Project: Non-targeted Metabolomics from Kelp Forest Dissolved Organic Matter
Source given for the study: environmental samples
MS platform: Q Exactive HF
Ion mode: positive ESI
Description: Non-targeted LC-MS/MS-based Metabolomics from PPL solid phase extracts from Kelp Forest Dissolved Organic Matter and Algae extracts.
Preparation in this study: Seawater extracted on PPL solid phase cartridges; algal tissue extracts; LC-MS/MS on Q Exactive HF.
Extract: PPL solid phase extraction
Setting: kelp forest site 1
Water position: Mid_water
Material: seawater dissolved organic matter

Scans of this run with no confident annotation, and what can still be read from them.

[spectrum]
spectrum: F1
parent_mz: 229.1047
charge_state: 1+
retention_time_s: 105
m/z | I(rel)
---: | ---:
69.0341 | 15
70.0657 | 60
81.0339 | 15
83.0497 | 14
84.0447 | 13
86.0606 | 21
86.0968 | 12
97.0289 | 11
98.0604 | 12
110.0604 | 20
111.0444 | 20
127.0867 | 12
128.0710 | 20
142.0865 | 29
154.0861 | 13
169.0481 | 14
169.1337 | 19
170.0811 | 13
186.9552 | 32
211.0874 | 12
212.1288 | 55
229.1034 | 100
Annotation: Fragments with one fitting formula: 170.0811 C8H12NO3+, 154.0861 C8H12NO2+, 127.0867 C6H11N2O+, 110.0604 C6H8NO+, 98.0604 C5H8NO+, 86.0968 C5H12N+, 86.0606 C4H8NO+, 84.0447 C4H6NO+, 70.0657 C4H8N+. Possible markers: 86.0968 (leucine or isoleucine immonium), 84.0447 (glutamate or glutamine fragment), 70.0657 (proline immonium).

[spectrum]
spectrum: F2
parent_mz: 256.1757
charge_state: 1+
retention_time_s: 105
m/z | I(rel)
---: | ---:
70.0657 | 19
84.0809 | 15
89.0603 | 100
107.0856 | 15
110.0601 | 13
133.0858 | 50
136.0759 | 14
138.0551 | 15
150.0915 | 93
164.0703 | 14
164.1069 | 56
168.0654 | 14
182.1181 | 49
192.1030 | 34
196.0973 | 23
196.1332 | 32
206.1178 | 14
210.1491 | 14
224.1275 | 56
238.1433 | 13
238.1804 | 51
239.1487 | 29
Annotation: Ion formula C10H26NO6+; adduct and structure open. A better scan would help confirm this.

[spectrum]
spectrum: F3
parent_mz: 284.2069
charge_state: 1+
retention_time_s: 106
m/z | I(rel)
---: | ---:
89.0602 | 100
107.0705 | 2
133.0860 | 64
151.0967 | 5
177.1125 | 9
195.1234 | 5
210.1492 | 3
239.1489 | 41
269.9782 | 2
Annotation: [M+NH4]+ of C12H26O6; best candidate, uncertain: 3,6,9,12,15-Pentaoxaheptadecan-1-ol, CCOCCOCCOCCOCCOCCO.
Peak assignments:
- 89.0602: C4H9O2+ (loss of C8H21NO4)
- 133.0860: C6H13O3+ (loss of C6H17NO3)
- 151.0967: C6H15O4+ (loss of C6H15NO2)
- 195.1234: C8H19O5+ (loss of C4H11NO)
- 239.1489: C10H23O6+ (loss of C2H7N)
Candidates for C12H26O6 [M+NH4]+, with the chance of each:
- 3,6,9,12,15-Pentaoxaheptadecan-1-ol, CCOCCOCCOCCOCCOCCO (0.54)
- none of these (0.46)
